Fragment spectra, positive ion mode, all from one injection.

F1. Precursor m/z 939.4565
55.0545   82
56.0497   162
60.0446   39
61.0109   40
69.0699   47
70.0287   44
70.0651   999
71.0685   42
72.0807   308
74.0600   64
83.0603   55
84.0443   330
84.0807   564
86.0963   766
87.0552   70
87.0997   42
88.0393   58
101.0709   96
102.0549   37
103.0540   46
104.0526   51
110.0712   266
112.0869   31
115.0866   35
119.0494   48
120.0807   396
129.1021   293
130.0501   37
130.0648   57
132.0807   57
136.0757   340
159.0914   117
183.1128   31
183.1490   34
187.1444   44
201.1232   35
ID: Small ions: 86.0963 C5H12N+, 84.0807 C5H10N+, 70.0651 C4H8N+. Observed at 5.0 min.

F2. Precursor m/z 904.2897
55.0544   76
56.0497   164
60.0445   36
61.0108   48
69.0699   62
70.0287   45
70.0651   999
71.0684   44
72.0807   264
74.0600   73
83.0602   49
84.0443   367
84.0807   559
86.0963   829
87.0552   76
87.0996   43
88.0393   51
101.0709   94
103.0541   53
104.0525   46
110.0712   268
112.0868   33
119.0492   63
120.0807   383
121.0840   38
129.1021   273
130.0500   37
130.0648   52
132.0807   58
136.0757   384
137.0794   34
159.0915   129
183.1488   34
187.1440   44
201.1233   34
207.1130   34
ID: Small ions: 86.0963 C5H12N+, 84.0807 C5H10N+, 70.0651 C4H8N+. Observed at 5.0 min.

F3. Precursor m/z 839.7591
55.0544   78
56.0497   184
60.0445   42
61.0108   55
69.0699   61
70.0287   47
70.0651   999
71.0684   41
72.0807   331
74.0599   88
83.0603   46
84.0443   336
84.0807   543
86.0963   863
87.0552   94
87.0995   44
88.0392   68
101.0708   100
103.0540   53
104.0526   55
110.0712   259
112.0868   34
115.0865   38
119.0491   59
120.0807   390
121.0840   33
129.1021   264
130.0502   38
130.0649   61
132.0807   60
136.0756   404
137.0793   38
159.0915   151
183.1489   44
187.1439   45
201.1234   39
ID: Small ions: 86.0963 C5H12N+, 84.0807 C5H10N+, 70.0651 C4H8N+. Observed at 5.1 min.

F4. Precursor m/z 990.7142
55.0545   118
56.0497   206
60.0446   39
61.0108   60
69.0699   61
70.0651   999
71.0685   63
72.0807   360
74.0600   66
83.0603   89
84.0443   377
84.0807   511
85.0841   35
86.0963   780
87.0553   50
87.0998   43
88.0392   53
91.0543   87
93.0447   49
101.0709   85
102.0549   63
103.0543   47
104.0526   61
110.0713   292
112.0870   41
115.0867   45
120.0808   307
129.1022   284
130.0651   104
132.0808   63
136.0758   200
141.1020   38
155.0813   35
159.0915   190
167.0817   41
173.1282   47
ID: Small ions: 86.0963 C5H12N+, 84.0807 C5H10N+, 70.0651 C4H8N+. Observed at 5.1 min.

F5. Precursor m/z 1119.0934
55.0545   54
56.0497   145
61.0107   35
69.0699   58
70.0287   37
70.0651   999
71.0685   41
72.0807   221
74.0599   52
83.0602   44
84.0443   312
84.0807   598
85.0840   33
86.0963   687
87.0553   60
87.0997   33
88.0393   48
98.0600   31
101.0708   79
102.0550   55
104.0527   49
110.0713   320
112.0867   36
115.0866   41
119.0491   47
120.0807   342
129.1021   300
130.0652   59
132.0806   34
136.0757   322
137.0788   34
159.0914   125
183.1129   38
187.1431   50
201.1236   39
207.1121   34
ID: Small ions: 86.0963 C5H12N+, 84.0807 C5H10N+, 70.0651 C4H8N+. Observed at 5.1 min.

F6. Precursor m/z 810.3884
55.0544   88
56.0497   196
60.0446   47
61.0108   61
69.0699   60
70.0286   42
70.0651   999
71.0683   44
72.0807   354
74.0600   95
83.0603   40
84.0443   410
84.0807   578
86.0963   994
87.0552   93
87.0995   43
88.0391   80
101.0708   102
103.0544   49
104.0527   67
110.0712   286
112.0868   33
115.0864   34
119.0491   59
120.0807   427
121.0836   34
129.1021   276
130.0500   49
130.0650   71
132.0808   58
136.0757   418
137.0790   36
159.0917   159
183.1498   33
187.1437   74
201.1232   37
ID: Small ions: 86.0963 C5H12N+, 84.0807 C5H10N+, 70.0651 C4H8N+. Observed at 5.0 min.

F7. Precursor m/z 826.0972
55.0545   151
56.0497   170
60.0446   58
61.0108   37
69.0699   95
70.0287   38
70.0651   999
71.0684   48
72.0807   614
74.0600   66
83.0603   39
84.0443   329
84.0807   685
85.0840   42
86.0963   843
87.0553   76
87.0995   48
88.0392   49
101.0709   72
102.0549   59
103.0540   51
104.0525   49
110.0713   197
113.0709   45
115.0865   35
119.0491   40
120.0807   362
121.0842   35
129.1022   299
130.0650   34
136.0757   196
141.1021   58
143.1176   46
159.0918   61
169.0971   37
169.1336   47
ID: Small ions: 86.0963 C5H12N+, 84.0807 C5H10N+, 70.0651 C4H8N+. Observed at 4.9 min.

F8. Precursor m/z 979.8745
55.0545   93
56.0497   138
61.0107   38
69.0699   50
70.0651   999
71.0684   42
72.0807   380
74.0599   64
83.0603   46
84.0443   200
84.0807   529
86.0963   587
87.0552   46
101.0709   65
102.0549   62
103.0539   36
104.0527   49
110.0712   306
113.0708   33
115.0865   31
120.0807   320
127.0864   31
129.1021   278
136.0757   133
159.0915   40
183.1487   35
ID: Small ions: 86.0963 C5H12N+, 84.0807 C5H10N+, 70.0651 C4H8N+. Observed at 5.1 min.

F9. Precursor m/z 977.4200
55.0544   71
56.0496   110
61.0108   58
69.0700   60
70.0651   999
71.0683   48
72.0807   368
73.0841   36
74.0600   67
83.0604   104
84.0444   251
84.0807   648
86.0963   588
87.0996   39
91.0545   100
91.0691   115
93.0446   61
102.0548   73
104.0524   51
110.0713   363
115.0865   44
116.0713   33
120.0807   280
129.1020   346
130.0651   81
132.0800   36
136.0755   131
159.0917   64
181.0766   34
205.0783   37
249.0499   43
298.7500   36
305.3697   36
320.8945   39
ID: Small ions: 86.0963 C5H12N+, 84.0807 C5H10N+, 70.0651 C4H8N+. Observed at 5.1 min.

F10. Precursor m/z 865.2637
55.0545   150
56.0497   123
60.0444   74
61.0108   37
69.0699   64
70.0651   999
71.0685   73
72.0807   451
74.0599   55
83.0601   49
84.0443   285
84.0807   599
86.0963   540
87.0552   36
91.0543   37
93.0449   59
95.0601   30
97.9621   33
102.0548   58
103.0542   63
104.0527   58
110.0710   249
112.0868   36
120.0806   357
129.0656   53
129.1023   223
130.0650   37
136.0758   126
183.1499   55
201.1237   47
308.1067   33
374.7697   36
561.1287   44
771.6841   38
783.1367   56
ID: Small ions: 86.0963 C5H12N+, 84.0807 C5H10N+, 70.0651 C4H8N+. Observed at 5.1 min.

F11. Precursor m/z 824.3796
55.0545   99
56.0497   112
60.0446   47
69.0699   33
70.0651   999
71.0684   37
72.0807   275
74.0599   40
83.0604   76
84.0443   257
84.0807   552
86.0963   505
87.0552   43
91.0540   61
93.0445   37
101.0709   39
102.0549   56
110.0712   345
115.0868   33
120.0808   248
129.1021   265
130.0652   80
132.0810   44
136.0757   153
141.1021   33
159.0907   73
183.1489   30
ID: Small ions: 86.0963 C5H12N+, 84.0807 C5H10N+, 70.0651 C4H8N+. Observed at 4.9 min.

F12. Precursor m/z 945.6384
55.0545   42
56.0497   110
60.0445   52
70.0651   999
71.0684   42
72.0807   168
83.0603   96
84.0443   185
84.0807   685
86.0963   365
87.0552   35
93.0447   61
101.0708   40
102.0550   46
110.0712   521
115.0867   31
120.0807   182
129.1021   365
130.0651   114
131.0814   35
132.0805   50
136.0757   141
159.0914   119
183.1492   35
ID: Small ions: 110.0712 C5H8N3+, 84.0807 C5H10N+, 70.0651 C4H8N+. Observed at 4.9 min.

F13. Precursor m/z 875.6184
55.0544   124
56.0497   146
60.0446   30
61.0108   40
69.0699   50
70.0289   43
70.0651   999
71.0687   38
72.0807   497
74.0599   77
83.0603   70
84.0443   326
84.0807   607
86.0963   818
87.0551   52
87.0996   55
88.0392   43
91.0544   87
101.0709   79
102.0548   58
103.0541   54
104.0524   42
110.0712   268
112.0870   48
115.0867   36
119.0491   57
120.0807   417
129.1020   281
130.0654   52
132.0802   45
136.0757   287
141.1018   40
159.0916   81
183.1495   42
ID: Small ions: 86.0963 C5H12N+, 84.0807 C5H10N+, 70.0651 C4H8N+. Observed at 5.0 min.

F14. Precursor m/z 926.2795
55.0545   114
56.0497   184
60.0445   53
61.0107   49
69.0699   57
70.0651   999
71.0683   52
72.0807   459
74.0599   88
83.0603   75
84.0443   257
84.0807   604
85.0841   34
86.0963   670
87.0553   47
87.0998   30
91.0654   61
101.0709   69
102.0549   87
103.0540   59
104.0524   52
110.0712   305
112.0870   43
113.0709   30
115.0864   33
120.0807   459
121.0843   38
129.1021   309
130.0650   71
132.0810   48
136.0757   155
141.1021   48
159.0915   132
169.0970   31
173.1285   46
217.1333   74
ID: Small ions: 86.0963 C5H12N+, 84.0807 C5H10N+, 70.0651 C4H8N+. Observed at 5.1 min.

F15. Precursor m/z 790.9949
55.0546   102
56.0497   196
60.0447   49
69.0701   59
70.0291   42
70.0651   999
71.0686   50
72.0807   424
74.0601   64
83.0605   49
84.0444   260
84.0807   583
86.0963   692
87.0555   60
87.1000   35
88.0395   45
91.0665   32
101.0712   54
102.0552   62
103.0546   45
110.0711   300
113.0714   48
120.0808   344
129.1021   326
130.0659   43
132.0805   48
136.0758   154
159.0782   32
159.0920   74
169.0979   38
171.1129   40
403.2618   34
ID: Small ions: 86.0963 C5H12N+, 84.0807 C5H10N+, 70.0651 C4H8N+. Observed at 4.9 min.

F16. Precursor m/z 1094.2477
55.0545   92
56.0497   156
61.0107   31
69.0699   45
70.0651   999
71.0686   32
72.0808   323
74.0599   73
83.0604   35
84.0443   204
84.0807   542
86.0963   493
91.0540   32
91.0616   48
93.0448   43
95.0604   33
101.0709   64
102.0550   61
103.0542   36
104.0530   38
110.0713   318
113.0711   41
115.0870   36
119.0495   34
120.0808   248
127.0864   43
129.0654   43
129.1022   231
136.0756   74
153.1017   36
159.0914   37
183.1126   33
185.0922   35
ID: Small ions: 86.0963 C5H12N+, 84.0807 C5H10N+, 70.0651 C4H8N+. Observed at 5.1 min.

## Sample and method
Sample origin: Mus musculus
Acquired on: Q Exactive
Genotype: Baat knockout
Material: liver
Extract: 70% methanol
Study: BAAT knockout mouse metabolome
